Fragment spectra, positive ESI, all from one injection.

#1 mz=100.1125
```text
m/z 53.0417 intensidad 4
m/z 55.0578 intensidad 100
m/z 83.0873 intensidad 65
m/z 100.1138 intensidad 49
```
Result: The ion is C6H14N+. Observed at 326 s.

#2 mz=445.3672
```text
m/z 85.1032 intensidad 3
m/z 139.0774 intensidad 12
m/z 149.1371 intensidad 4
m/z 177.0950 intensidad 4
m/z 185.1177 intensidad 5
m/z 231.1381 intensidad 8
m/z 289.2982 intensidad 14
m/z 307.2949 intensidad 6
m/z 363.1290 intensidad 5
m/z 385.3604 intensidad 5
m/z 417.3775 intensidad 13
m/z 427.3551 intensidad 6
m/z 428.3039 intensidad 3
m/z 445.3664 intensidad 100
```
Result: The ion is C29H49O3+. A better scan would help confirm this. Observed at 326 s.

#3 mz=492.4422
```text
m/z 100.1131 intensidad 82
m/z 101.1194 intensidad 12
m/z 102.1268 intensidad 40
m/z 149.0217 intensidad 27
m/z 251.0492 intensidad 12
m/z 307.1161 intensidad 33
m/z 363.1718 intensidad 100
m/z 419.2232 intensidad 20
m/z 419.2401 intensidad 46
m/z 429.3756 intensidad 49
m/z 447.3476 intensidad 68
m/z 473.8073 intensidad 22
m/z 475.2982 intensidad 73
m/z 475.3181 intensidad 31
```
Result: Best ion formula, uncertain: C31H58NO3+. Observed at 327 s.

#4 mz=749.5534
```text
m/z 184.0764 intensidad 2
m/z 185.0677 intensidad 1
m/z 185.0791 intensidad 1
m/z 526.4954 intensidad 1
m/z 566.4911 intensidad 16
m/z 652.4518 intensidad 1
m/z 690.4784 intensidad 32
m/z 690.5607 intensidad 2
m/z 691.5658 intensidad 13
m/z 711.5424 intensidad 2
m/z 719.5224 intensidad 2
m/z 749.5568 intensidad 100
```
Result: The ion is C41H79N2NaO6P+. Observed at 327 s.

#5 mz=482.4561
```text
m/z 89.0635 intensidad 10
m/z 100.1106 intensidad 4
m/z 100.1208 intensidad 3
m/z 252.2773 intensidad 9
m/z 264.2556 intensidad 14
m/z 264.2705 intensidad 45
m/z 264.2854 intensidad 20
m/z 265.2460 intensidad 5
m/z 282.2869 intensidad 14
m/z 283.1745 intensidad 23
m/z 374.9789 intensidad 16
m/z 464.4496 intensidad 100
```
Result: Tentatively the lipid Cer 30:1;O2 (C30H59NO3, [M+H]+). A better scan would help confirm this. Confidence 0.60. Observed at 328 s.
Peak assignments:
  m/z 264.2705 C18H34N+
  m/z 464.4496 C30H58NO2+ loss of H2O

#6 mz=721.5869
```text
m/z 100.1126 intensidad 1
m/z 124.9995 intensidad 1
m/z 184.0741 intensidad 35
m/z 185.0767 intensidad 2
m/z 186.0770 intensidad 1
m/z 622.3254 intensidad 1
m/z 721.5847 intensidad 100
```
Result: Ion C39H82N2O7P+, likely [M+H]+ of C39H81N2O7P; structure open. Confidence 0.74. Observed at 329 s.
Peak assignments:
  m/z 184.0741 C5H15NO4P+
  m/z 721.5847 C39H82N2O7P+ (precursor)

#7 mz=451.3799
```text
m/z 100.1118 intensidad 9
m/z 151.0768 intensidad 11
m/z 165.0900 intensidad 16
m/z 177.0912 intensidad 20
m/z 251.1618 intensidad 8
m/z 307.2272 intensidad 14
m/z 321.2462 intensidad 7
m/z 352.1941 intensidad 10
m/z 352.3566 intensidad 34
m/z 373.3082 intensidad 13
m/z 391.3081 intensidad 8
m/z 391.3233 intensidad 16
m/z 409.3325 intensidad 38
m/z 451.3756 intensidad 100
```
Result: Best ion formula, uncertain: C28H51O4+. A better scan would help confirm this. Observed at 332 s.

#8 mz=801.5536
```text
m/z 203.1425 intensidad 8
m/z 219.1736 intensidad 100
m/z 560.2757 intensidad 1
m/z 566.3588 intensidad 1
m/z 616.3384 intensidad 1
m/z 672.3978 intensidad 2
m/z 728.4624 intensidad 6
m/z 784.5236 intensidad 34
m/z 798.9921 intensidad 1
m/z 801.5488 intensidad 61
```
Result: [M+NH4]+ of C48H69N3O6; best candidate, uncertain: Irganox 3114, CC(C)(C)c1cc(Cn2c(=O)n(Cc3cc(C(C)(C)C)c(O)c(C(C)(C)C)c3)c(=O)n(Cc3cc(C(C)(C)C)c(O)c(C(C)(C)C)c3)c2=O)cc(C(C)(C)C)c1O. Class: Benzene and substituted derivatives. Confidence 0.66. Observed at 335 s.
Ranked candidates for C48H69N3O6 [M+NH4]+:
  Irganox 3114, CC(C)(C)c1cc(Cn2c(=O)n(Cc3cc(C(C)(C)C)c(O)c(C(C)(C)C)c3)c(=O)n(Cc3cc(C(C)(C)C)c(O)c(C(C)(C)C)c3)c2=O)cc(C(C)(C)C)c1O 0.66
  none of these 0.34
Peak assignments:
  m/z 203.1425 C14H19O+
  m/z 728.4624 C44H62N3O6+ loss of C4H11N
  m/z 784.5236 C48H70N3O6+ loss of NH3
  m/z 801.5488 C48H73N4O6+ (precursor)

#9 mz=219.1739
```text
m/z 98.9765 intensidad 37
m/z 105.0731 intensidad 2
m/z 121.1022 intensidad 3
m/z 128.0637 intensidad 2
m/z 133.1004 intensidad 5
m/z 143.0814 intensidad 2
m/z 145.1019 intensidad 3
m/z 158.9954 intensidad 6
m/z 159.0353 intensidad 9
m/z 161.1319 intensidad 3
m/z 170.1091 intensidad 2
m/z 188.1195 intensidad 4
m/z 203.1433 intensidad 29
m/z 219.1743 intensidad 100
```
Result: The ion is C15H23O+. Observed at 336 s.

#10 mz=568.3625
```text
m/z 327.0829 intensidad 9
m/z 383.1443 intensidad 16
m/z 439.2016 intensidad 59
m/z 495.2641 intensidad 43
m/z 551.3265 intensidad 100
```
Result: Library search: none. Formula candidates: C34H50NO6+, score 0.24. Observed at 336 s.

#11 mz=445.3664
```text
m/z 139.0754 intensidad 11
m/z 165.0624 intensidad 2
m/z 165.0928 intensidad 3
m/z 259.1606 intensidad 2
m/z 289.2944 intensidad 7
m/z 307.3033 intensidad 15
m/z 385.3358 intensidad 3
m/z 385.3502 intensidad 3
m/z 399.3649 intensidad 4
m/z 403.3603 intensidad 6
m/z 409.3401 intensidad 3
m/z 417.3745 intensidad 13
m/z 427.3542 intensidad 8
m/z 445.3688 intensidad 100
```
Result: The ion is C29H49O3+. A better scan would help confirm this. Observed at 354 s.

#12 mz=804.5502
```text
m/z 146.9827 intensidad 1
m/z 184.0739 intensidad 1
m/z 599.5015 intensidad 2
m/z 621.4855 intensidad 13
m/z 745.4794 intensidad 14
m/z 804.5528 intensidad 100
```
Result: Ion C44H80NNaO8P+, likely [M+Na]+ of C44H80NO8P; structure open. Class: Glycerophospholipids. Confidence 0.74. Observed at 360 s.
Peak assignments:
  m/z 146.9827 C2H5NaO4P+
  m/z 745.4794 C41H71NaO8P+ loss of C3H9N
  m/z 804.5528 C44H80NNaO8P+ (precursor)

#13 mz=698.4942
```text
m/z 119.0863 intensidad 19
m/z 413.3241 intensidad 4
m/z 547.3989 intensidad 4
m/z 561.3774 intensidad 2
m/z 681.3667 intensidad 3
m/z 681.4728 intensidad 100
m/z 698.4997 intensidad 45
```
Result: Best ion formula, uncertain: C42H68NO7+. Confidence 0.58. Observed at 367 s.
Ranked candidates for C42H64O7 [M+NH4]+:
  CCCCCCCCCCCCCCCCCC(=O)OCC(O)C1OC(c2ccc(C)c(C)c2)OC2COC(c3ccc(C)c(C)c3)OC21 0.14
  none of these 0.86
Peak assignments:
  m/z 119.0863 C9H11+
  m/z 681.4728 C42H65O7+ loss of NH3
  m/z 698.4997 C42H68NO7+ (precursor)

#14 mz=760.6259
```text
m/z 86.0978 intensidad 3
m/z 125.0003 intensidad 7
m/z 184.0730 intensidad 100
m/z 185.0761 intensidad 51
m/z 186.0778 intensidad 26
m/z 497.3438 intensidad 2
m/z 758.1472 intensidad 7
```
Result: Tentatively the lipid SM 37:3;O2 (C42H81N2O6P, [M+NH4]+). What was isolated is the M+2 isotope of that ion. Confidence 0.56. Observed at 372 s.

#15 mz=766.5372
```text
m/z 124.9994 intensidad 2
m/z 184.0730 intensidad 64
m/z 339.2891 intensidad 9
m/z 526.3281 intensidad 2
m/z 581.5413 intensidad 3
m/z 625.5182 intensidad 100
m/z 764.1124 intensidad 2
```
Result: The ion is C43H77NO8P+. Observed at 385 s.

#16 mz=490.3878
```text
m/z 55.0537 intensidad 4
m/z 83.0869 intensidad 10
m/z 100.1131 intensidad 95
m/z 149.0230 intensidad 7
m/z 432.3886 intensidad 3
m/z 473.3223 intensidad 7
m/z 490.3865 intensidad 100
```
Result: Ion C30H52NO4+, likely [M+H]+ of C30H51NO4; structure open. Confidence 0.79. Observed at 392 s.
Peak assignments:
  m/z 55.0537 C4H7+
  m/z 83.0869 C6H11+
  m/z 100.1131 C6H14N+
  m/z 149.0230 C8H5O3+
  m/z 490.3865 C30H52NO4+ (precursor)

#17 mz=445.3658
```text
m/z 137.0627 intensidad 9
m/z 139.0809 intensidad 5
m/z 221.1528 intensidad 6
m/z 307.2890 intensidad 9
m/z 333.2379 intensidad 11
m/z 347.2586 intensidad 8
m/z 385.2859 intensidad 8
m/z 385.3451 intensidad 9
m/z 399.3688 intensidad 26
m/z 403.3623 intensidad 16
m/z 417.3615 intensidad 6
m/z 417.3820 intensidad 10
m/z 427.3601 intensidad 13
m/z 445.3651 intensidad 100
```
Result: The ion is C29H49O3+. A better scan would help confirm this. Observed at 394 s.

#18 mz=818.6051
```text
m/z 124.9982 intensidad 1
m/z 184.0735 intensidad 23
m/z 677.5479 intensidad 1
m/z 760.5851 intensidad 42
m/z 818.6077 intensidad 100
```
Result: Best ion formula, uncertain: C48H85NO7P+. A better scan would help confirm this. Observed at 396 s.

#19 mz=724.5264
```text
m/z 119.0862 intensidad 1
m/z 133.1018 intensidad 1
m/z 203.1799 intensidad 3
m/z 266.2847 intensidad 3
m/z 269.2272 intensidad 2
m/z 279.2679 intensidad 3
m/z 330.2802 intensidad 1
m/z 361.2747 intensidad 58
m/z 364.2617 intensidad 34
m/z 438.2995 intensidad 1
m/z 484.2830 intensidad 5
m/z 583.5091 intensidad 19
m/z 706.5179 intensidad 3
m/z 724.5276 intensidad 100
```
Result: Tentatively the lipid PE O-36:5 (C41H74NO7P, [M+H]+). Confidence 0.59. Observed at 397 s.
Peak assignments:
  m/z 203.1799 C15H23+
  m/z 266.2847 C18H36N+
  m/z 269.2272 C20H29+
  m/z 279.2679 C19H35O+
  m/z 361.2747 C23H37O3+
  m/z 484.2830 C25H43NO6P+
  m/z 583.5091 C39H67O3+
  m/z 706.5179 C41H73NO6P+ loss of H2O
  m/z 724.5276 C41H75NO7P+ (precursor)

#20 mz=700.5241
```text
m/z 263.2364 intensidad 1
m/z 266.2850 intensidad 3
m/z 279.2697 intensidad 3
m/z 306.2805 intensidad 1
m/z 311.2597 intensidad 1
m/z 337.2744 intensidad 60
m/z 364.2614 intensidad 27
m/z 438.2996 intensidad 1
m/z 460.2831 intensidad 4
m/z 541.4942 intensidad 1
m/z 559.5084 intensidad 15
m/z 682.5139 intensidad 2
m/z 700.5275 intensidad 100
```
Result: Tentatively the lipid PE O-34:3 (C39H74NO7P, [M+H]+). Confidence 0.58. Observed at 403 s.
Peak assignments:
  m/z 266.2850 C18H36N+
  m/z 279.2697 C19H35O+
  m/z 337.2744 C21H37O3+
  m/z 364.2614 C18H39NO4P+
  m/z 460.2831 C23H43NO6P+
  m/z 559.5084 C37H67O3+
  m/z 700.5275 C39H75NO7P+ (precursor)

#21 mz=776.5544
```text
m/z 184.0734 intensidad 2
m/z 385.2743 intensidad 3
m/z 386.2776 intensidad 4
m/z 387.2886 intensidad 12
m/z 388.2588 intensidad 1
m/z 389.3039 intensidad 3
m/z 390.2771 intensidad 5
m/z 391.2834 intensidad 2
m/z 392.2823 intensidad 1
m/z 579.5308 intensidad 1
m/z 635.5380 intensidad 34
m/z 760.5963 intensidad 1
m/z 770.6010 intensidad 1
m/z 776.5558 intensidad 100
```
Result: The ion is C45H79NO7P+. Observed at 403 s.

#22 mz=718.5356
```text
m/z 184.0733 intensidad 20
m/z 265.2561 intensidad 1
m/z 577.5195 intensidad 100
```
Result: Best ion formula, uncertain: C39H77NO8P+. Confidence 0.81. Observed at 407 s.
Peak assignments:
  m/z 184.0733 C5H15NO4P+
  m/z 577.5195 C37H69O4+

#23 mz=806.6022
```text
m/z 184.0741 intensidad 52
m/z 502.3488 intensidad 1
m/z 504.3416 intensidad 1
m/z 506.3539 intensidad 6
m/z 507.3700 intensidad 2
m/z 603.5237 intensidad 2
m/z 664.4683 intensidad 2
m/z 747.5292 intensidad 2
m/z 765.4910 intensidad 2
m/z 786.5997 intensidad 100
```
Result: Best ion formula, uncertain: C47H85NO7P+. A better scan would help confirm this. Observed at 407 s.

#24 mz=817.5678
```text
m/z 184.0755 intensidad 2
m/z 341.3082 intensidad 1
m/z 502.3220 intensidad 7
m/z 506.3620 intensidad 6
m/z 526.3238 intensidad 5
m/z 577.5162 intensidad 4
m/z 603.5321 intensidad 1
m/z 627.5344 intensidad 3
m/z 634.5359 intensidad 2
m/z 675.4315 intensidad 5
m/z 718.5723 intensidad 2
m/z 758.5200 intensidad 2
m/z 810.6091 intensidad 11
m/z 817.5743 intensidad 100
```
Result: Best ion formula, uncertain: C46H83NaO8P+. Another ion of the same compound would help confirm this. Observed at 408 s.

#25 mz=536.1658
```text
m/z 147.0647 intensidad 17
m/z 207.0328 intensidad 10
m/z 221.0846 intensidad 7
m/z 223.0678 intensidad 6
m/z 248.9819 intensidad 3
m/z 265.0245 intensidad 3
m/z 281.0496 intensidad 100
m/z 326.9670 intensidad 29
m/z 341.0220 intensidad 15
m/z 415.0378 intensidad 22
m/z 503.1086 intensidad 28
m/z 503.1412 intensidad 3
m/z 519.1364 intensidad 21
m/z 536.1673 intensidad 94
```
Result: Reads as siloxane background ion. Confidence 0.95. Observed at 410 s.

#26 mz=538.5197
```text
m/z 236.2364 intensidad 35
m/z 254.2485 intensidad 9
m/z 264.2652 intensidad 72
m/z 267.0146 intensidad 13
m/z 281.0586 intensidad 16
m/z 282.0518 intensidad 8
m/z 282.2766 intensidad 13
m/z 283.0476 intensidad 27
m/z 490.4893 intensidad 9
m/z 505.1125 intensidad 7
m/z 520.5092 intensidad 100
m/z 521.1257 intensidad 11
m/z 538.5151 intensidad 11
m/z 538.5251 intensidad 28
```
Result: The ion is C34H68NO3+. A better scan would help confirm this. Observed at 410 s.

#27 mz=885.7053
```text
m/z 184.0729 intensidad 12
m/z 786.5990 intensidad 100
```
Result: Tentatively the lipid PC 42:3 (C50H94NO8P, [M+NH4]+). Confidence 0.68. Observed at 412 s.
Peak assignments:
  m/z 184.0729 C5H15NO4P+
  m/z 786.5990 C44H85NO8P+ loss of C6H13N

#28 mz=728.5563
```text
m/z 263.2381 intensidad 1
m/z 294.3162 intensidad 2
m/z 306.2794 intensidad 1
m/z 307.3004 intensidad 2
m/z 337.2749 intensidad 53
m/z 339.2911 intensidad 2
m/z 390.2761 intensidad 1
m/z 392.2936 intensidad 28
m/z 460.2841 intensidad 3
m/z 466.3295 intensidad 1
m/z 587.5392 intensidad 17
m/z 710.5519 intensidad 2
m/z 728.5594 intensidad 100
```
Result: Tentatively the lipid PE O-36:3 (C41H78NO7P, [M+H]+). Confidence 0.52. Observed at 438 s.
Peak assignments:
  m/z 307.3004 C21H39O+
  m/z 337.2749 C21H37O3+
  m/z 339.2911 C21H39O3+
  m/z 460.2841 C23H43NO6P+
  m/z 587.5392 C39H71O3+
  m/z 728.5594 C41H79NO7P+ (precursor)

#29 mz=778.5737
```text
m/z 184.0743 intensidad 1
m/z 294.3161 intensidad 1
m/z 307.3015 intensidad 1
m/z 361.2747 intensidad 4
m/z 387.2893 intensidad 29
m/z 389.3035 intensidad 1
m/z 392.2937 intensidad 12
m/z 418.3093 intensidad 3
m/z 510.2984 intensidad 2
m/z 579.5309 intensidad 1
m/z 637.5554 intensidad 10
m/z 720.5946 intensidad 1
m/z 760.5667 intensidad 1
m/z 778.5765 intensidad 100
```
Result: Tentatively the lipid PE O-40:6 (C45H80NO7P, [M+H]+). Confidence 0.55. Observed at 438 s.
Peak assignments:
  m/z 361.2747 C23H37O3+
  m/z 387.2893 C25H39O3+
  m/z 510.2984 C27H45NO6P+
  m/z 760.5667 C45H79NO6P+ loss of H2O
  m/z 778.5765 C45H81NO7P+ (precursor)

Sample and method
Species: Homo sapiens
Study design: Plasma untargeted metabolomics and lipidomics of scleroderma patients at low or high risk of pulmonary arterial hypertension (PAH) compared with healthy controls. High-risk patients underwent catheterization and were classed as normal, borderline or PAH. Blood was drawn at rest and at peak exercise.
This injection: method: reversed-phase LC-MS, positive mode, QTOF; treatment: rest; clinical group: scleroderma with PAH; material: plasma
Dataset: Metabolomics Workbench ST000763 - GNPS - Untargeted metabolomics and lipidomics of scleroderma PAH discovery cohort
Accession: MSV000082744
